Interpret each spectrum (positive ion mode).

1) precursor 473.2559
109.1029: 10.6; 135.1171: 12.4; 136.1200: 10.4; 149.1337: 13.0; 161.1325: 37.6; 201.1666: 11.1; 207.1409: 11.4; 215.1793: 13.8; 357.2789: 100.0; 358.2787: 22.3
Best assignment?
Low-mass fragments fit 161.1325 C12H17+, 149.1337 C11H17+, 135.1171 C10H15+. tR 325 s.

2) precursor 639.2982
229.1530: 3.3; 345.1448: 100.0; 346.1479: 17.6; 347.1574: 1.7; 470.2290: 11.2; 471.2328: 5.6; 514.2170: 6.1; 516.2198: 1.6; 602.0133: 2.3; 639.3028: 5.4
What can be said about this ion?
Ion C33H43N4O9+, likely [M+H]+ of C33H42N4O9; structure open. tR 260 s.
Peak formulas, by exact mass: 345.1448 = C18H21N2O5+ | 470.2290 = C25H32N3O6+ loss of C8H11NO3 | 639.3028 = precursor

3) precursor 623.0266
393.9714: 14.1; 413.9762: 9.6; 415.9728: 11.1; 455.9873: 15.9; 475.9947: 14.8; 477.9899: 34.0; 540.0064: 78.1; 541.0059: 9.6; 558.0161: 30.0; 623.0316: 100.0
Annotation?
Reads as inorganic or metal-containing ion. This scan alone may not settle the call. tR 1 s.

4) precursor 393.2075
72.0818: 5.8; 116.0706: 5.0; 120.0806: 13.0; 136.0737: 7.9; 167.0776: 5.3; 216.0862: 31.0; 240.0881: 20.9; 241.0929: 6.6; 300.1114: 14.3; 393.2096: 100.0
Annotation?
Low-mass fragments fit 120.0806 C8H10N+, 116.0706 C5H10NO2+. tR 188 s.

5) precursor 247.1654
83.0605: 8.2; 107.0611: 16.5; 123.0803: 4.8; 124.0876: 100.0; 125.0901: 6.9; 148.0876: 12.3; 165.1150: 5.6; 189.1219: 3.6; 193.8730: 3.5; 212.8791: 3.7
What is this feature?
Ion formula probably C12H19N6+. tR 551 s.
Peak formulas, by exact mass: 83.0605 = C4H7N2+ loss of C8H12N4 | 107.0611 = C6H7N2+ loss of C6H12N4 | 124.0876 = C6H10N3+ loss of C6H9N3 | 148.0876 = C8H10N3+ loss of C4H9N3

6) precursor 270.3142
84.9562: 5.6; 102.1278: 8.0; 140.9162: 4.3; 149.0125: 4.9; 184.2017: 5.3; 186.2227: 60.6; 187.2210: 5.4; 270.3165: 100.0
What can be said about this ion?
Ion formula C18H40N+; adduct and structure open. This scan alone may not settle the call. tR 384 s.
Peak formulas, by exact mass: 102.1278 = C6H16N+ loss of C12H24 | 186.2227 = C12H28N+ loss of C6H12 | 270.3165 = precursor

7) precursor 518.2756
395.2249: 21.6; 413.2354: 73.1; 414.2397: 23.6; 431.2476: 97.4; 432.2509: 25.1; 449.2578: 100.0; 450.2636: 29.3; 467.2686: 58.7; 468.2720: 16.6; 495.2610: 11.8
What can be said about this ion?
Ranked ion formulas (unconfirmed): C25H44NO8S+ 0.23. tR 354 s.

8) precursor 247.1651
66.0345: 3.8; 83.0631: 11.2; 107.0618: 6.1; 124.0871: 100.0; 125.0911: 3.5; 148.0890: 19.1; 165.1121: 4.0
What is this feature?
Ion formula probably C12H19N6+. This scan alone may not settle the call. tR 584 s.
Peak formulas, by exact mass: 124.0871 = C6H10N3+ loss of C6H9N3

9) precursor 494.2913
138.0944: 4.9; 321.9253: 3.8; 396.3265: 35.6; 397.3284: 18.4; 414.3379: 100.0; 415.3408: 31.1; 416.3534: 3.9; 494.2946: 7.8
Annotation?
Ion C27H44NO5S+, likely [M+H]+ of C27H43NO5S; structure open. tR 271 s.
Peak formulas, by exact mass: 396.3265 = C27H42NO+ loss of H2O4S | 414.3379 = C27H44NO2+ loss of SO3 | 494.2946 = precursor

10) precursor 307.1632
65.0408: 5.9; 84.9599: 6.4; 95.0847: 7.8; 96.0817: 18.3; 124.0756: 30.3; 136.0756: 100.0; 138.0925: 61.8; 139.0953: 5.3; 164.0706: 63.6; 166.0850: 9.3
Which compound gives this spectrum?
Ranked ion formulas (unconfirmed): C16H23N2O4+ 0.86. If right, neutral C16H22N2O4, [M+H]+. If C16H23N2O4+: assigned ions: 164.0706 C9H10NO2+, 138.0925 C8H12NO+, 136.0756 C8H10NO+, 124.0756 C7H10NO+, 96.0817 C6H10N+. tR 225 s.

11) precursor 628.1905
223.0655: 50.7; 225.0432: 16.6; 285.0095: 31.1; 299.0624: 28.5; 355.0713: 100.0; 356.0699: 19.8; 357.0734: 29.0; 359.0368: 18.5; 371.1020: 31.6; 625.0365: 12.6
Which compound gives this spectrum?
Reads as siloxane background ion. tR 567 s.

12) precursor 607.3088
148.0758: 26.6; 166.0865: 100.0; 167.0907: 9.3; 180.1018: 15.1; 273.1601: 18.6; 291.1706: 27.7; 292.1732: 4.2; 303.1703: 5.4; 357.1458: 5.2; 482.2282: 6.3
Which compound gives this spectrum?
Ion C33H43N4O7+, likely [M+H]+ of C33H42N4O7; structure open. tR 302 s.
Peak formulas, by exact mass: 148.0758 = C9H10NO+ | 166.0865 = C9H12NO2+ | 180.1018 = C10H14NO2+ | 273.1601 = C16H21N2O2+ | 291.1706 = C16H23N2O3+ | 303.1703 = C17H23N2O3+ | 357.1458 = C19H21N2O5+ | 482.2282 = C26H32N3O6+ loss of C7H11NO

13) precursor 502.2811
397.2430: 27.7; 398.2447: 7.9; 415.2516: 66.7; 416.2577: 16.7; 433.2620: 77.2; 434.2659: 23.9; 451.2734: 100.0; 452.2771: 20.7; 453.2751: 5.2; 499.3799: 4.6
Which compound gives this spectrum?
Ranked ion formulas (unconfirmed): C25H44NO7S+ 0.61. If C25H44NO7S+: assigned ions: 433.2620 C22H41O6S+, 415.2516 C22H39O5S+, 397.2430 C22H37O4S+. tR 440 s.

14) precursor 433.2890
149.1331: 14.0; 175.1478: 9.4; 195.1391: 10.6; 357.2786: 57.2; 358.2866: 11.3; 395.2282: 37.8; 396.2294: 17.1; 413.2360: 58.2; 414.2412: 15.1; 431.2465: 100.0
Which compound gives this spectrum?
Low-mass fragments fit 149.1331 C11H17+. tR 378 s.

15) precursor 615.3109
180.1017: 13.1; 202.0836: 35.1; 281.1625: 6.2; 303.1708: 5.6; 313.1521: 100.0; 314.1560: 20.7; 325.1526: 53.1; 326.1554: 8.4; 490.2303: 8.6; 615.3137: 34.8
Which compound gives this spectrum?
[M+Na]+ of C33H44N4O6, probably Urobilinogen, CCC1=C(C)C(Cc2[nH]c(Cc3[nH]c(CC4NC(=O)C(C)=C4CC)c(C)c3CCC(=O)O)c(CCC(=O)O)c2C)NC1=O. tR 343 s.
Peak formulas, by exact mass: 180.1017 = C10H14NO2+ | 303.1708 = C17H23N2O3+ | 615.3137 = precursor
Ranked candidates for C33H44N4O6 [M+Na]+: Urobilinogen, CCC1=C(C)C(Cc2[nH]c(Cc3[nH]c(CC4NC(=O)C(C)=C4CC)c(C)c3CCC(=O)O)c(CCC(=O)O)c2C)NC1=O: 0.71 | CCC1=C(C)C(Cc2[nH]c(Cc3[nH]c(CC4NC(=O)C(CC)=C4C)c(C)c3CCC(=O)O)c(CCC(=O)O)c2C)NC1=O: 0.08 | none of these: 0.21

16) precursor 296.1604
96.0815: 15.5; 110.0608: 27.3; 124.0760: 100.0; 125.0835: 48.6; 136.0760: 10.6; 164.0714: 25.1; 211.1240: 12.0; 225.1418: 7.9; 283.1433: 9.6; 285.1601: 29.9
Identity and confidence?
Low-mass fragments fit 136.0760 C8H10NO+, 124.0760 C7H10NO+, 110.0608 C6H8NO+, 96.0815 C6H10N+. Ranked ion formulas (unconfirmed): C12H27NO5P+ 0.36. tR 265 s.

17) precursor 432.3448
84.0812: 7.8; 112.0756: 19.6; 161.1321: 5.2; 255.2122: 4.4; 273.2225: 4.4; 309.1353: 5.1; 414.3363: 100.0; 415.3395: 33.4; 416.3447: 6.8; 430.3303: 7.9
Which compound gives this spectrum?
Tentatively CC1CNC2C(C)C3C(CC4C5CCC6CC(O)CCC6(C)C5CCC43C)OC2(O)C1 or a related isomer (C27H45NO3, [M+H]+). Likely class: Steroids and steroid derivatives. tR 287 s.
Peak formulas, by exact mass: 84.0812 = C5H10N+ | 112.0756 = C6H10NO+ | 161.1321 = C12H17+ | 255.2122 = C19H27+ loss of C8H19NO3 | 273.2225 = C19H29O+ loss of C8H17NO2 | 414.3363 = C27H44NO2+ loss of H2O
Ranked candidates for C27H45NO3 [M+H]+: CC1CNC2C(C)C3C(CC4C5CCC6CC(O)CCC6(C)C5CCC43C)OC2(O)C1: 0.35 | CC1CNC2(CC1O)OC1CC3C4CCC5CC(O)CCC5(C)C4CCC3(C)C1C2C: 0.06 | Peimine, CC1CCC2N(C1)CC1C3CC4C(CC(O)C5CC(O)CCC54C)C3CCC1C2(C)O: 0.03 | none of these: 0.56

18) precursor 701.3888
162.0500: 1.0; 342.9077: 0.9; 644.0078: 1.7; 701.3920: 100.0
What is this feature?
Ion formula C30H62NaO16+; adduct and structure open. This ion alone may not settle the call. tR 222 s.

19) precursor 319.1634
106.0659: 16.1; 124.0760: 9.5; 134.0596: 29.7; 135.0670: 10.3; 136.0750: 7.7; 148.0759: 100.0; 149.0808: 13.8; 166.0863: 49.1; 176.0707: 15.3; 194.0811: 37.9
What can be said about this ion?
Ion C17H23N2O4+, likely [M+H]+ of C17H22N2O4; structure open. tR 254 s.
Peak formulas, by exact mass: 106.0659 = C7H8N+ | 124.0760 = C7H10NO+ loss of C10H13NO3 | 134.0596 = C8H8NO+ loss of C9H15NO3 | 148.0759 = C9H10NO+ loss of C8H13NO3 | 166.0863 = C9H12NO2+ loss of C8H11NO2 | 176.0707 = C10H10NO2+ loss of C7H13NO2 | 194.0811 = C10H12NO3+ loss of C7H11NO

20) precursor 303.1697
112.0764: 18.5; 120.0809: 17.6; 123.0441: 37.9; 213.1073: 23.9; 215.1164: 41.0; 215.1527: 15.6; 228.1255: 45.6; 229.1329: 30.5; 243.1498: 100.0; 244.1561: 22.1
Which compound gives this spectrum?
Tentatively CCC1=C(C)C(=O)NC1=Cc1[nH]c(C)c(CCC(=O)O)c1C or a related isomer (C17H22N2O3, [M+H]+). Likely class: Tetrapyrroles and derivatives. tR 308 s.
Peak formulas, by exact mass: 112.0764 = C6H10NO+ loss of C11H13NO2 | 120.0809 = C8H10N+ loss of C9H13NO3 | 123.0441 = C7H7O2+ loss of C10H16N2O | 228.1255 = C14H16N2O+• | 243.1498 = C15H19N2O+ loss of C2H4O2
Ranked candidates for C17H22N2O3 [M+H]+: CCC1=C(C)C(=O)NC1=Cc1[nH]c(C)c(CCC(=O)O)c1C: 0.20 | CCC1=C(CC)C(=Cc2[nH]cc(CCC(=O)O)c2C)NC1=O: 0.04 | CCC1=C(C)C(=O)NC1=Cc1cc(C)c(CCCC(=O)O)[nH]1: 0.03 | none of these: 0.73

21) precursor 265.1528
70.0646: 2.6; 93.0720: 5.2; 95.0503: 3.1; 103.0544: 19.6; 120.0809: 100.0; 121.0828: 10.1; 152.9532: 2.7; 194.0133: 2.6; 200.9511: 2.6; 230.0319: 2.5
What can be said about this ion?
Tentatively Phenylalanylvaline, CC(C)C(NC(=O)C(N)Cc1ccccc1)C(=O)O or a related isomer (C14H20N2O3, [M+H]+). tR 167 s.
Peak formulas, by exact mass: 103.0544 = C8H7+ loss of C6H14N2O3 | 120.0809 = C8H10N+ loss of C6H11NO3
Ranked candidates for C14H20N2O3 [M+H]+: Phenylalanylvaline, CC(C)C(NC(=O)C(N)Cc1ccccc1)C(=O)O: 0.64 | none of these: 0.36

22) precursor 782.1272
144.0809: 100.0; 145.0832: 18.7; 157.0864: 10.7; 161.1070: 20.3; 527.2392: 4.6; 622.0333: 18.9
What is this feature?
Low-mass fragments fit 157.0864 C8H13O3+, 144.0809 C10H10N+. tR 161 s.

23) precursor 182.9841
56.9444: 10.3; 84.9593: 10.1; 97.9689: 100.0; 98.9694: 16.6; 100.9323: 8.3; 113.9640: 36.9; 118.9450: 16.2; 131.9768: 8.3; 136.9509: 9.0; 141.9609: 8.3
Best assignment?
Reads as inorganic or metal-containing ion. tR 87 s.

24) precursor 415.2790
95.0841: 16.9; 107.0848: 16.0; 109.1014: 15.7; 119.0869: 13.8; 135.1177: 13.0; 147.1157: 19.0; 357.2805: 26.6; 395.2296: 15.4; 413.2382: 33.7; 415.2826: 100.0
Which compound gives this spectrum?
Ion formula C24H40NaO4+; adduct and structure open. May be an in-source fragment. tR 377 s.
Peak formulas, by exact mass: 109.1014 = C8H13+ | 135.1177 = C10H15+ | 357.2805 = C24H37O2+ loss of H3NaO2 | 415.2826 = precursor

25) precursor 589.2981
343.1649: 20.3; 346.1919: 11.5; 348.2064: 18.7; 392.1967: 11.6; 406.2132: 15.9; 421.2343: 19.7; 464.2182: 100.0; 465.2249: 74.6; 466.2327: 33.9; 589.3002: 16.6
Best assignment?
Ion C33H41N4O6+, likely [M+H]+ of C33H40N4O6; structure open. Likely class: Tetrapyrroles and derivatives. tR 288 s.
Peak formulas, by exact mass: 343.1649 = C19H23N2O4+ | 346.1919 = C22H24N3O+ | 348.2064 = C19H28N2O4+• | 392.1967 = C23H26N3O3+ loss of C10H15NO3 | 406.2132 = C24H28N3O3+ loss of C9H13NO3 | 421.2343 = C22H33N2O6+ loss of C11H8N2 | 464.2182 = C26H30N3O5+ loss of C7H11NO | 589.3002 = precursor
Ranked candidates for C33H40N4O6 [M+H]+: CC=C1C(=CC2=NC(=Cc3[nH]c(CC4NC(=O)C(CC)=C4C)c(C)c3CCC(=O)O)C(CCC(=O)O)=C2C)NC(=O)C1C (in silico): 0.13 | none of these: 0.87

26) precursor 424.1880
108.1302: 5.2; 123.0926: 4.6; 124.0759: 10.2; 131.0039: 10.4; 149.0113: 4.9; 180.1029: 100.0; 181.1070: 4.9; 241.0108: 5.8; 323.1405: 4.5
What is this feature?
Ranked ion formulas (unconfirmed): C20H30N3O5S+ 0.34. tR 234 s.

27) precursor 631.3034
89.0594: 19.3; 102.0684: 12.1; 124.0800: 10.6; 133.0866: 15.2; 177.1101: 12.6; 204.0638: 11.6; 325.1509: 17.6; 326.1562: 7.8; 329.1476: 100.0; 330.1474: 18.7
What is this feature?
Ion formula probably C33H44N4NaO7+. This ion alone may not settle the call. tR 287 s.
Peak formulas, by exact mass: 204.0638 = C9H11NNaO3+ | 325.1509 = C14H21N4O5+

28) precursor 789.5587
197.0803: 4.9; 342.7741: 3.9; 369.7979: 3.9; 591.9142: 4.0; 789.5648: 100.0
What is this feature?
Ion formula probably C48H78NaO7+. This ion alone may not settle the call. tR 574 s.

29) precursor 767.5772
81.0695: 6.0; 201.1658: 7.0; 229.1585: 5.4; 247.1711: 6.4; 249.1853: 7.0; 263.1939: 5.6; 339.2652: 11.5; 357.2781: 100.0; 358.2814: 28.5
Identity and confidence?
Ion formula C48H79O7+; adduct and structure open. This scan alone may not settle the call. tR 573 s.

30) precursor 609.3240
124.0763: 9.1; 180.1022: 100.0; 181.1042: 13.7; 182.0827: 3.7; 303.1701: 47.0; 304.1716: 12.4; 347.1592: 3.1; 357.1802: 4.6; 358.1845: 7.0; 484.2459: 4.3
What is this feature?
Ion C33H45N4O7+, likely [M+H]+ of C33H44N4O7; structure open. tR 282 s.
Peak formulas, by exact mass: 124.0763 = C7H10NO+ | 180.1022 = C10H14NO2+ | 303.1701 = C17H23N2O3+ | 484.2459 = C26H34N3O6+ loss of C7H11NO
Ranked candidates for C33H44N4O7 [M+H]+: CCC1=C(C)C(Cc2[nH]c(Cc3[nH]c(CC4NC(=O)C(C)=C4CCO)c(C)c3CCC(=O)O)c(CCC(=O)O)c2C)NC1=O: 0.30 | CC=C1C(=O)NC(Cc2[nH]c(Cc3[nH]c(=CC4NC(=O)C(C)C4CC)c(=CO)c3CCC(=O)O)c(CCC(=O)O)c2C)C1C: 0.04 | CCC1C(=O)NC(Cc2[nH]c(Cc3[nH]c(C=C4NC(=O)C(C)C4CC)c(C)c3CCC(=O)O)c(CCC(=O)O)c2C)C1=CO: 0.04 | none of these: 0.62

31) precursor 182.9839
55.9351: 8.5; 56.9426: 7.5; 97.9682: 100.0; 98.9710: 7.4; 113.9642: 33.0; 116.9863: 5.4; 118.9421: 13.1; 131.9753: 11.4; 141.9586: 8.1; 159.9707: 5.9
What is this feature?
Reads as inorganic or metal-containing ion. tR 119 s.

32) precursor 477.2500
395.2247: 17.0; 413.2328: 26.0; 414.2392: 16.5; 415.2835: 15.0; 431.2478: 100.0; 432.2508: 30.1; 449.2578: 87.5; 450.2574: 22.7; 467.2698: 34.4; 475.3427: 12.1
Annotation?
Neutral losses: CO to 449.2578, CH2O2 to 431.2478. tR 378 s.

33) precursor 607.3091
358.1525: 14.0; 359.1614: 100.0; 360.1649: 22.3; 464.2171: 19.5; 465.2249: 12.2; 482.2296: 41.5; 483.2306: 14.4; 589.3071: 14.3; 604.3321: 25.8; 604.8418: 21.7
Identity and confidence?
Ion C33H43N4O7+, likely [M+H]+ of C33H42N4O7; structure open. tR 250 s.
Peak formulas, by exact mass: 358.1525 = C19H22N2O5+• | 359.1614 = C19H23N2O5+ | 482.2296 = C26H32N3O6+ loss of C7H11NO

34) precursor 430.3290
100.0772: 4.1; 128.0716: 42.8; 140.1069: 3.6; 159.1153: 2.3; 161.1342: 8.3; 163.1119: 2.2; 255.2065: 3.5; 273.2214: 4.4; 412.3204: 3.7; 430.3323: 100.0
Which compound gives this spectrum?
Ion formula C27H44NO3+; adduct and structure open. This scan alone may not settle the call. tR 270 s.
Peak formulas, by exact mass: 128.0716 = C6H10NO2+ | 140.1069 = C8H14NO+ | 163.1119 = C11H15O+ | 273.2214 = C19H29O+ loss of C8H15NO2 | 412.3204 = C27H42NO2+ loss of H2O | 430.3323 = precursor

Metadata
Sample origin: Homo sapiens
MS platform: maXis
Material: feces
Clinical group: Crohn's disease
Title: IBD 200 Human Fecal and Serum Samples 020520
